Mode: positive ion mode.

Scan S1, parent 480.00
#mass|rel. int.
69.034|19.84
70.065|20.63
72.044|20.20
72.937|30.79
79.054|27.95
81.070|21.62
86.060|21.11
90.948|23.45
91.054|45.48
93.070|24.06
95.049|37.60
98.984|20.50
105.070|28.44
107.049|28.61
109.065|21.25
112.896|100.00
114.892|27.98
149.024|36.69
Likely inorganic or metal-containing ion. This scan alone may not settle the call. tR 6.4 min.

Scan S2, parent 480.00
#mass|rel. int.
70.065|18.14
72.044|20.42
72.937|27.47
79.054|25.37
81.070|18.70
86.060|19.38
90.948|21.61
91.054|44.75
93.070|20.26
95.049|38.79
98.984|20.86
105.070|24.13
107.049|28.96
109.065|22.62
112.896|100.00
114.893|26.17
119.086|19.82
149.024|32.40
Likely inorganic or metal-containing ion. This scan alone may not settle the call. tR 6.4 min.

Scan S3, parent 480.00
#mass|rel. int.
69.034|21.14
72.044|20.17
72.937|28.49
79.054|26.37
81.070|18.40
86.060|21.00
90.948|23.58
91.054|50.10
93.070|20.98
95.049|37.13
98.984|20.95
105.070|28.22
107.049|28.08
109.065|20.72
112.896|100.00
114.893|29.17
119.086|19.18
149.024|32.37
Likely inorganic or metal-containing ion. This scan alone may not settle the call. tR 6.4 min.

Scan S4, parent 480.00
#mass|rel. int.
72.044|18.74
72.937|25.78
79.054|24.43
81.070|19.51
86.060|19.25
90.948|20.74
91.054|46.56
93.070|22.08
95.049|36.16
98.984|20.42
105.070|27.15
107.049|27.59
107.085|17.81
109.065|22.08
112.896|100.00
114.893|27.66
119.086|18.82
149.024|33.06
Likely inorganic or metal-containing ion. This scan alone may not settle the call. tR 6.4 min.

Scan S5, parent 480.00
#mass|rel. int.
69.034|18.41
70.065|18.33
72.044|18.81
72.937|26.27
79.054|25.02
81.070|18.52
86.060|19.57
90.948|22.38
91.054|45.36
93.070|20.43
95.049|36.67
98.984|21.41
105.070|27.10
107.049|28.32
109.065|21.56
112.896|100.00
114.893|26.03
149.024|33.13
Likely inorganic or metal-containing ion. This scan alone may not settle the call. tR 6.4 min.

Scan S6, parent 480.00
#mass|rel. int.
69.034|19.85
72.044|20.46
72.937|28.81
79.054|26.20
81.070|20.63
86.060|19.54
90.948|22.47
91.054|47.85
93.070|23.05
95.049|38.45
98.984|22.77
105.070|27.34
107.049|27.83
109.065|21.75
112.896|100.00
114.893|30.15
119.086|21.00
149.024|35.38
Likely inorganic or metal-containing ion. This scan alone may not settle the call. tR 6.4 min.

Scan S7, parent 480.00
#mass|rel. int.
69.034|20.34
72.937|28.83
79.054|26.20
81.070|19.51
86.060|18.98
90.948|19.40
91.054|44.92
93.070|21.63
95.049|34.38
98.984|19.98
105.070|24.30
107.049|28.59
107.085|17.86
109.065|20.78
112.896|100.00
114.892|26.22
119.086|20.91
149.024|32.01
Likely inorganic or metal-containing ion. This scan alone may not settle the call. tR 6.4 min.

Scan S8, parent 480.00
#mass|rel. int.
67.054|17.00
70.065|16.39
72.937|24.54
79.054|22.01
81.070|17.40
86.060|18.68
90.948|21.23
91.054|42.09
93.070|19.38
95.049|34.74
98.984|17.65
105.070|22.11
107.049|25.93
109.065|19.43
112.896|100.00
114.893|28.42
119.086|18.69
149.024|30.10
Likely inorganic or metal-containing ion. This scan alone may not settle the call. tR 6.4 min.

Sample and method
Study organism: Water
Study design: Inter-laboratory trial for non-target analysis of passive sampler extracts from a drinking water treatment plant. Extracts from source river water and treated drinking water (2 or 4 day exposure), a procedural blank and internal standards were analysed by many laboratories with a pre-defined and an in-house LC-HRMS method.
Material: drinking water passive sampler extract
Method: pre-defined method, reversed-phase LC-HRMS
Keywords: Network
